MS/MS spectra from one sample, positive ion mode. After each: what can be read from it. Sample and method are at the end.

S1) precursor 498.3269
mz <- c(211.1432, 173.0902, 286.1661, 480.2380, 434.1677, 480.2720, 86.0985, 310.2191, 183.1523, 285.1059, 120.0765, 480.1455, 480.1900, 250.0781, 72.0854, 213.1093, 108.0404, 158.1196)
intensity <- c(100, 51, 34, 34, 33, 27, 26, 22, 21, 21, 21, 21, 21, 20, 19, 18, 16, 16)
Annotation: Tentative composition C24H44N5O6+. (p = 0.57). Retention time: 12.1 min.
Possible structures for C24H43N5O6 [M+H]+ (probability): CCC(C)C(N)C(=O)N1CCCC1C(=O)NC(C(=O)NCC(=O)NC(CC(C)C)C(=O)O)C(C)C, p=0.06 | CC(C)CC(N)C(=O)N1CCCC1C(=O)NC(CC(C)C)C(=O)NC(C(=O)NCC(=O)O)C(C)C (in silico), p=0.05 | none of these, p=0.89
Peaks: 286.1661 C14H24NO5+ | 285.1059 C10H15N5O5+• | 250.0781 C6H12N5O6+ | 213.1093 C6H17N2O6+ | 120.0765 C3H10N3O2+

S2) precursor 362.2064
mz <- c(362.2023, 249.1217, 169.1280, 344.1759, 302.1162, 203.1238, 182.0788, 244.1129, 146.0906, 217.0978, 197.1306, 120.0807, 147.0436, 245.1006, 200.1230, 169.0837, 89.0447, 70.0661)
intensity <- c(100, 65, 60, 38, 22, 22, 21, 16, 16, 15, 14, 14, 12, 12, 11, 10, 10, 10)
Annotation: Low-mass fragments fit 120.0807 C8H10N+, 70.0661 C4H8N+. Retention time: 12.1 min.

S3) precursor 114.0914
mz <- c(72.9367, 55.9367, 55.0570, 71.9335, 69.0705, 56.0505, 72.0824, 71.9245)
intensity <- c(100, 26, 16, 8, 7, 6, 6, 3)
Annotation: Tentative composition C6H12NO+. Another ion of the same compound would help confirm this. Some main peaks are unassigned, so the spectrum may be mixed. Retention time: 12.1 min.

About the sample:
Source given for the study: vinegar
Acquired on: Agilent 5977B,  TripleTOF5600
Material: commercial vinegar
Study: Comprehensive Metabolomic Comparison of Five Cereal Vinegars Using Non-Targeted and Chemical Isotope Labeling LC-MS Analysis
Keywords: GC-MS, LC-MS
